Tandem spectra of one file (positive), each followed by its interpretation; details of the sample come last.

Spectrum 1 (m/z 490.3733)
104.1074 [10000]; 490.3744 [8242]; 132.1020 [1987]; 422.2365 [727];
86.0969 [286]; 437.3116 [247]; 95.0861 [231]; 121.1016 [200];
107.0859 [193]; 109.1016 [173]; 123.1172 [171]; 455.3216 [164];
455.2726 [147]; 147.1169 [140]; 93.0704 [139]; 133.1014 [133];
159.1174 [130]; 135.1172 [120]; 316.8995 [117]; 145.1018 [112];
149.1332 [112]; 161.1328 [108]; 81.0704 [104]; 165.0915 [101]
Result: Likely LDGCC 16:0, CCCCCCCCCCCCCCCC(=O)OCC(O)COC(OCC[N+](C)(C)C)C(=O)[O-] or a close isomer (C26H51NO7, [M+H]+). Estimated probability 0.82. Retention 10.4 min.
Peak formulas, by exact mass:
  m/z 490.3744 C26H52NO7+ precursor
  m/z 132.1020 C6H14NO2+
  m/z 104.1074 C5H14NO+
Chance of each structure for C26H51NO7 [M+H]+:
  LDGCC 16:0, CCCCCCCCCCCCCCCC(=O)OCC(O)COC(OCC[N+](C)(C)C)C(=O)[O-], p=0.82
  other, p=0.18

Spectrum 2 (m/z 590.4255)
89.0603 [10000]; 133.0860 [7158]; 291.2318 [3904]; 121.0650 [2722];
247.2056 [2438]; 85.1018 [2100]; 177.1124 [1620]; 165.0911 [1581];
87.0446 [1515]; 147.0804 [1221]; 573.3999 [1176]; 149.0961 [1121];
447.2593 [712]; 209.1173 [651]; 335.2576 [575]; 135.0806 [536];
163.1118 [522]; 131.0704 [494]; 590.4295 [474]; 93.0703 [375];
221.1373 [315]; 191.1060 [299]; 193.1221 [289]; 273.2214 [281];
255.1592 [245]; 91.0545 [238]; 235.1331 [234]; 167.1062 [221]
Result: [M+NH4]+ of C31H56O9; a weak lead is CCCCCCCCCc1ccc(OCCOCCOCCOCCOCCOCCOCCOCCO)cc1 or something close to it. Class: Phenol ethers. Estimated probability 0.52. Retention 10.6 min.
Peak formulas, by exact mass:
  m/z 590.4295 C31H60NO9+ precursor
  m/z 573.3999 C31H57O9+ loss of NH3
  m/z 447.2593 C22H39O9+ loss of C9H21N
  m/z 291.2318 C19H31O2+
  m/z 247.2056 C17H27O+
  m/z 209.1173 C12H17O3+
  m/z 165.0911 C10H13O2+
  m/z 163.1118 C11H15O+
  m/z 149.0961 C10H13O+
  m/z 147.0804 C10H11O+
  m/z 131.0704 C6H11O3+
  m/z 121.0650 C8H9O+
  m/z 87.0446 C4H7O2+
  m/z 85.1018 C6H13+
Chance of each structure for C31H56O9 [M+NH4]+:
  CCCCCCCCCc1ccc(OCCOCCOCCOCCOCCOCCOCCOCCO)cc1, p=0.30
  CCCCCCC(C)(C)c1ccc(OCCOCCOCCOCCOCCOCCOCCOCCO)cc1, p=0.20
  other, p=0.50

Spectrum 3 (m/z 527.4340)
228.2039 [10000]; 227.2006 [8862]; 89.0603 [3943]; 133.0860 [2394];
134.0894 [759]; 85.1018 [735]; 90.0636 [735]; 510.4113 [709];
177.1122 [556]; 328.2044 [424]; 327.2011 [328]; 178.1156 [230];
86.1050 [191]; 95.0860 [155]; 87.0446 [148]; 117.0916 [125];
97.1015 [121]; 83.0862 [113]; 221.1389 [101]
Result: Ion C27H60NO8+, likely [M+NH4]+ of C27H56O8; structure open. Class: Organooxygen compounds. What was isolated is the M+1 isotope of that ion. Estimated probability 0.87. Retention 10.7 min.

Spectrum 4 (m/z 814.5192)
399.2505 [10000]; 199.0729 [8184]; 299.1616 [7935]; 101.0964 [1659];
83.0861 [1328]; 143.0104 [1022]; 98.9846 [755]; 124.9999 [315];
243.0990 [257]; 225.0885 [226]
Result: [2M+NH4]+ of C18H39O7P; best candidate, uncertain: Tri(butoxyethyl)phosphate, CCCCOCCOP(=O)(OCCOCCCC)OCCOCCCC. This ion alone may not settle the call. Estimated probability 0.62. Retention 10.3 min.
Peak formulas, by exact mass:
  m/z 399.2505 C18H40O7P+
  m/z 299.1616 C12H28O6P+
  m/z 199.0729 C6H16O5P+
  m/z 143.0104 C2H8O5P+
  m/z 101.0964 C6H13O+
  m/z 98.9846 H4O4P+
  m/z 83.0861 C6H11+

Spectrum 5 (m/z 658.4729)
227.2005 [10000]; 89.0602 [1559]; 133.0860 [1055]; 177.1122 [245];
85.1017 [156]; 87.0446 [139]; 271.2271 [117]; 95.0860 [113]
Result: Likely CCCCCCCCCCCC(=O)OCCOCCOCCOCCOCCOCCOCCOCCOCCOCCO or a close isomer (C32H64O12, [M+NH4]+). Estimated probability 0.75. Retention 10.7 min.
Peak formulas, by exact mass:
  m/z 227.2005 C14H27O2+
  m/z 89.0602 C4H9O2+
Chance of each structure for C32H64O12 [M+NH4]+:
  CCCCCCCCCCCC(=O)OCCOCCOCCOCCOCCOCCOCCOCCOCCOCCO, p=0.75
  other, p=0.25

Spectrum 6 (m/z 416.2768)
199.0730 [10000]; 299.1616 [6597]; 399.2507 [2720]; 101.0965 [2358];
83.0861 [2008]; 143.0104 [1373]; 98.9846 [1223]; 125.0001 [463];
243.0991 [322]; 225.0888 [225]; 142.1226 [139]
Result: [M+NH4]+ of C18H39O7P, probably Tri(butoxyethyl)phosphate, CCCCOCCOP(=O)(OCCOCCCC)OCCOCCCC. Estimated probability 0.80. Retention 10.3 min.
Peak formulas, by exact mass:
  m/z 399.2507 C18H40O7P+ loss of NH3
  m/z 299.1616 C12H28O6P+ (*OP(=O)(OCCOCCCC)OCCOCCCC)
  m/z 199.0730 C6H16O5P+
  m/z 143.0104 C2H8O5P+
  m/z 125.0001 C2H6O4P+
  m/z 101.0965 C6H13O+ (*CCOCCCC)
  m/z 98.9846 H4O4P+
  m/z 83.0861 C6H11+
Chance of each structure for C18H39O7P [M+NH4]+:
  Tri(butoxyethyl)phosphate, CCCCOCCOP(=O)(OCCOCCCC)OCCOCCCC, p=0.80
  tris[2-(2-methylpropoxy)ethyl] phosphate, CC(C)COCCOP(=O)(OCCOCC(C)C)OCCOCC(C)C, p=0.08
  other, p=0.12

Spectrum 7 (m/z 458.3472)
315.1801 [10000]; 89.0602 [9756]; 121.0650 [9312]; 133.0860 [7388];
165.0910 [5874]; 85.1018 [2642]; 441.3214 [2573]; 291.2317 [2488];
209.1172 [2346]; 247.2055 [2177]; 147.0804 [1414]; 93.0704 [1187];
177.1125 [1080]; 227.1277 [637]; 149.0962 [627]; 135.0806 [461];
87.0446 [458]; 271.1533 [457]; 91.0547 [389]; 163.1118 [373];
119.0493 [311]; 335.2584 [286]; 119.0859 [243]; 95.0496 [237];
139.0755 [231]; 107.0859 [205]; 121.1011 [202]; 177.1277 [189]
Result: [M+NH4]+ of C25H44O6; a weak lead is CCCCCCCCCc1ccc(OCCOCCOCCOCCOCCO)cc1 or something close to it. Class: Benzene and substituted derivatives. Estimated probability 0.51. Retention 10.6 min.
Peak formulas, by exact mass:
  m/z 441.3214 C25H45O6+ loss of NH3
  m/z 315.1801 C16H27O6+ loss of C9H21N
  m/z 247.2055 C17H27O+
  m/z 227.1277 C12H19O4+
  m/z 209.1172 C12H17O3+
  m/z 165.0910 C10H13O2+
  m/z 149.0962 C10H13O+
  m/z 147.0804 C10H11O+
  m/z 121.0650 C8H9O+
  m/z 93.0704 C7H9+
  m/z 87.0446 C4H7O2+
  m/z 85.1018 C6H13+
Chance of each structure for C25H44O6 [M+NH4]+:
  CCCCCCC(C)(C)c1ccc(OCCOCCOCCOCCOCCO)cc1, p=0.28
  CCCCCCCCCc1ccc(OCCOCCOCCOCCOCCO)cc1, p=0.14
  other, p=0.58

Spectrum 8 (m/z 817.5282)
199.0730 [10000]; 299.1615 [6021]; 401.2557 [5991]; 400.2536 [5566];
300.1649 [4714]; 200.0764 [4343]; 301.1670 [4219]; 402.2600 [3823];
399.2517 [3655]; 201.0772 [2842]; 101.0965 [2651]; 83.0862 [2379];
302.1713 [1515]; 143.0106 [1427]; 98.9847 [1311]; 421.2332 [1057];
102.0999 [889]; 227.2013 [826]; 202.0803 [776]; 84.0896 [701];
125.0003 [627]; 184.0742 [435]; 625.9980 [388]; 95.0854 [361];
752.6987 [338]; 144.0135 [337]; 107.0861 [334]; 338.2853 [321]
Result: Small ions: 101.0965 C6H13O+, 83.0862 C6H11+. Retention 10.4 min.

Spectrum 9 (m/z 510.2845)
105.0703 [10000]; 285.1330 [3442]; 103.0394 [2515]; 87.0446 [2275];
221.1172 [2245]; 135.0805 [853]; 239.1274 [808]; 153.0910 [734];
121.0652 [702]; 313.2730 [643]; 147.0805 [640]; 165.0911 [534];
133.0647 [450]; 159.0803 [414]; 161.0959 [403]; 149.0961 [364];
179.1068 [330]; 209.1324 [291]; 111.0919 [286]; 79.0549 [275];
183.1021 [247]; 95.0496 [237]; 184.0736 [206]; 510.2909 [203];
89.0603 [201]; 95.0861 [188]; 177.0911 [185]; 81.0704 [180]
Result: Small ions: 121.0652 C8H9O+, 105.0703 C8H9+, 103.0394 C4H7O3+, 87.0446 C4H7O2+. Retention 10.4 min.

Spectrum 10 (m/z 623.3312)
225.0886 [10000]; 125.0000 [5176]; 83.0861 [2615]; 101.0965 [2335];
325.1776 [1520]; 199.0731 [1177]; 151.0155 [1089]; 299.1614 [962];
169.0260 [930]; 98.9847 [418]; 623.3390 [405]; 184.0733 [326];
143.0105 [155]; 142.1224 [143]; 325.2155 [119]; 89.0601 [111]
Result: Small ions: 101.0965 C6H13O+, 83.0861 C6H11+. Retention 10.6 min.

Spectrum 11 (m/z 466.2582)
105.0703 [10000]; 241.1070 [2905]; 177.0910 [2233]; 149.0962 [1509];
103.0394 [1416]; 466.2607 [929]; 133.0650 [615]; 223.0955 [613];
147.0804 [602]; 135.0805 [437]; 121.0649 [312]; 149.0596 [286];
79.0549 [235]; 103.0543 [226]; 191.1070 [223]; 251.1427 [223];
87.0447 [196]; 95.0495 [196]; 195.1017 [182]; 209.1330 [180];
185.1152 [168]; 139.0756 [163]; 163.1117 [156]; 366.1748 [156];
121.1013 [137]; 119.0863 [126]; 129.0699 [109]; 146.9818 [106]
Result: Ion C28H36NO5+, likely [M+NH4]+ of C28H32O5; structure open. Estimated probability 0.86. Retention 10.3 min.
Peak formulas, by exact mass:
  m/z 466.2607 C28H36NO5+ precursor
  m/z 241.1070 C12H17O5+
  m/z 177.0910 C11H13O2+
  m/z 149.0962 C10H13O+
  m/z 147.0804 C10H11O+
  m/z 133.0650 C9H9O+
  m/z 105.0703 C8H9+
  m/z 103.0394 C4H7O3+

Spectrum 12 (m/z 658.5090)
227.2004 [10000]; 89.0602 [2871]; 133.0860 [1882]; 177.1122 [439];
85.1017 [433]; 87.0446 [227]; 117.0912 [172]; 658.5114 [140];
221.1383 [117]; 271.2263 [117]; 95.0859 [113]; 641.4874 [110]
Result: [M+NH4]+ of C33H68O11; a weak lead is C13-Alcohol-10-ethoxylate, CCCCCCCCCCCCCOCCOCCOCCOCCOCCOCCOCCOCCOCCOCCO or something close to it. Estimated probability 0.52. Retention 10.7 min.
Peak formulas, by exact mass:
  m/z 658.5114 C33H72NO11+ precursor
  m/z 227.2004 C14H27O2+
  m/z 177.1122 C8H17O4+
  m/z 89.0602 C4H9O2+
  m/z 85.1017 C6H13+
Chance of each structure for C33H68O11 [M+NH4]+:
  C13-Alcohol-10-ethoxylate, CCCCCCCCCCCCCOCCOCCOCCOCCOCCOCCOCCOCCOCCOCCO, p=0.43
  CC(C)CCCCCCCCCCOCCOCCOCCOCCOCCOCCOCCOCCOCCOCCO, p=0.05
  other, p=0.52

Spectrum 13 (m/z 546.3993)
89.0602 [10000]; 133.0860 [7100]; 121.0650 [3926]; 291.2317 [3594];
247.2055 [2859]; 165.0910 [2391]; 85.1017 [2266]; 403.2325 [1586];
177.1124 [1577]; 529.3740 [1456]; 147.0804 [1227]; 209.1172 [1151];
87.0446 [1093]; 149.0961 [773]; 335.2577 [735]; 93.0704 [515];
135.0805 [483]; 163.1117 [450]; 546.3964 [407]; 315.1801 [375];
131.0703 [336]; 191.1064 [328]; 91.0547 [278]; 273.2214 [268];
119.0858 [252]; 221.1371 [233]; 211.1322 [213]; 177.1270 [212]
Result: [M+NH4]+ of C29H52O8; a weak lead is CCCCCCCCCc1ccc(OCCOCCOCCOCCOCCOCCOCCO)cc1 or something close to it. Class: Benzene and substituted derivatives. Estimated probability 0.52. Retention 10.6 min.
Peak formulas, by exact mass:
  m/z 546.3964 C29H56NO8+ precursor
  m/z 529.3740 C29H53O8+ loss of NH3
  m/z 403.2325 C20H35O8+ loss of C9H21N
  m/z 291.2317 C19H31O2+
  m/z 247.2055 C17H27O+
  m/z 209.1172 C12H17O3+
  m/z 165.0910 C10H13O2+
  m/z 163.1117 C11H15O+
  m/z 149.0961 C10H13O+
  m/z 147.0804 C10H11O+
  m/z 121.0650 C8H9O+
  m/z 93.0704 C7H9+
  m/z 87.0446 C4H7O2+
  m/z 85.1017 C6H13+
Chance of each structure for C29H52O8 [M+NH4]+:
  CCCCCCCCCc1ccc(OCCOCCOCCOCCOCCOCCOCCO)cc1, p=0.22
  CCCCCCC(C)(C)c1ccc(OCCOCCOCCOCCOCCOCCOCCO)cc1, p=0.18
  other, p=0.60

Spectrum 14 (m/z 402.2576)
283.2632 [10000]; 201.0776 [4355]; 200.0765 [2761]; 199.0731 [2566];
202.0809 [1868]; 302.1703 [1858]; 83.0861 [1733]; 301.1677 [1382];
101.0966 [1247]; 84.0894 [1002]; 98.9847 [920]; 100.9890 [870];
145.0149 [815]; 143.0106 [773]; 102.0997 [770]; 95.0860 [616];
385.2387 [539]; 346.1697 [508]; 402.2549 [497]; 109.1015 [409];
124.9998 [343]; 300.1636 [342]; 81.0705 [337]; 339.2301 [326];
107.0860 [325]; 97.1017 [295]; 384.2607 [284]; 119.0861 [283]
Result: Small ions: 101.0966 C6H13O+, 95.0860 C7H11+, 83.0861 C6H11+. Retention 10.4 min.

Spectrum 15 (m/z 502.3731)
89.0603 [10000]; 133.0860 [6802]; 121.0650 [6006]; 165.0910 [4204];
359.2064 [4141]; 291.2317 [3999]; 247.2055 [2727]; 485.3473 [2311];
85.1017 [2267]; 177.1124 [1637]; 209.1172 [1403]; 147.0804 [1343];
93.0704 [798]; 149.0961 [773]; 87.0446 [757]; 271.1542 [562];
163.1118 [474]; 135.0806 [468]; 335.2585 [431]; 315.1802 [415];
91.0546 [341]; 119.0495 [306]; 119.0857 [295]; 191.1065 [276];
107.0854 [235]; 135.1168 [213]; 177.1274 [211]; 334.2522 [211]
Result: [M+NH4]+ of C27H48O7; a weak lead is CCCCCCCCCc1ccc(OCCOCCOCCOCCOCCOCCO)cc1 or something close to it. Class: Benzene and substituted derivatives. Estimated probability 0.51. Retention 10.6 min.
Peak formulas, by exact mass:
  m/z 485.3473 C27H49O7+ loss of NH3
  m/z 359.2064 C18H31O7+ loss of C9H21N
  m/z 315.1802 C16H27O6+ loss of C11H25NO
  m/z 271.1542 C14H23O5+
  m/z 247.2055 C17H27O+
  m/z 209.1172 C12H17O3+
  m/z 165.0910 C10H13O2+
  m/z 163.1118 C11H15O+
  m/z 149.0961 C10H13O+
  m/z 147.0804 C10H11O+
  m/z 121.0650 C8H9O+
  m/z 93.0704 C7H9+
  m/z 87.0446 C4H7O2+
  m/z 85.1017 C6H13+
Chance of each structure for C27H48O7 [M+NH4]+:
  CCCCCCC(C)(C)c1ccc(OCCOCCOCCOCCOCCOCCO)cc1, p=0.21
  CCCCCCCCCc1ccc(OCCOCCOCCOCCOCCOCCO)cc1, p=0.14
  other, p=0.65

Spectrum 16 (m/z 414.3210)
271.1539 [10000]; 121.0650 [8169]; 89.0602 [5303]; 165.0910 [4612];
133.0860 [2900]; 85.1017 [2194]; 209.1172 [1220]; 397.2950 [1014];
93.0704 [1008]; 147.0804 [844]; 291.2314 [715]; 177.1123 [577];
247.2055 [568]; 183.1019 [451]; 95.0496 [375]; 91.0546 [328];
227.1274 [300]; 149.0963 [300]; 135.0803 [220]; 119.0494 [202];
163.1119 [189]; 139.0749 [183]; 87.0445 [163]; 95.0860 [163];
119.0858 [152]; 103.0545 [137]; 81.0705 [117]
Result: Ion C23H44NO5+, likely [M+NH4]+ of C23H40O5; structure open. Estimated probability 1.00. Retention 10.7 min.
Peak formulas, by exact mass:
  m/z 397.2950 C23H41O5+ loss of NH3
  m/z 271.1539 C14H23O5+ loss of C9H21N
  m/z 209.1172 C12H17O3+
  m/z 183.1019 C10H15O3+
  m/z 165.0910 C10H13O2+
  m/z 147.0804 C10H11O+
  m/z 121.0650 C8H9O+
  m/z 93.0704 C7H9+
  m/z 85.1017 C6H13+
Chance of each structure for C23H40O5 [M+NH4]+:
  CCCCCCC(C)(C)c1ccc(OCCOCCOCCOCCO)cc1, p=0.30
  other, p=0.70

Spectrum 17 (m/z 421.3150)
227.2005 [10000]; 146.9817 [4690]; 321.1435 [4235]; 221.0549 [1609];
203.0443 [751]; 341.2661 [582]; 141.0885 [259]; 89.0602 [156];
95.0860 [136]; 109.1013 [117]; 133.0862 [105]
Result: [M+H]+ of C22H44O7; a weak lead is CCCCCCCCCCCC(=O)OCCOCCOCCOCCOCCO or something close to it. Retention 10.5 min.

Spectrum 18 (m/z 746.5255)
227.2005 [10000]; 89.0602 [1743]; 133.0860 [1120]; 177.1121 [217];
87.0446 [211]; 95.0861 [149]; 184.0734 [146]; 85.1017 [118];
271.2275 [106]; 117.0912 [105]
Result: Likely CCCCCCCCCCCC(=O)OCCOCCOCCOCCOCCOCCOCCOCCOCCOCCOCCOCCO or a close isomer (C36H72O14, [M+NH4]+). Class: Fatty Acyls. Estimated probability 0.70. Retention 10.6 min.
Peak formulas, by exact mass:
  m/z 227.2005 C14H27O2+
  m/z 89.0602 C4H9O2+
Chance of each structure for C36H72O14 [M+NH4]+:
  CCCCCCCCCCCC(=O)OCCOCCOCCOCCOCCOCCOCCOCCOCCOCCOCCOCCO, p=0.70
  other, p=0.30

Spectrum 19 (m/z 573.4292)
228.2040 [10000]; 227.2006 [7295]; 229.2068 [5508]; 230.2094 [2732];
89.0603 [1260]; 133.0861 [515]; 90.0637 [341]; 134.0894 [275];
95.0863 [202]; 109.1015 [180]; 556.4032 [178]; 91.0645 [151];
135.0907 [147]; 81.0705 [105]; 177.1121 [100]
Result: Small ions: 89.0603 C4H9O2+. Retention 10.5 min.

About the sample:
Source given for the study: environmental samples
Mass spectrometer: Q Exactive
Preparation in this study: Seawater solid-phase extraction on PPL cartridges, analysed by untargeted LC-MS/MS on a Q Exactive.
Material: coastal sea water DOM
Extract: PPL solid-phase extraction
Data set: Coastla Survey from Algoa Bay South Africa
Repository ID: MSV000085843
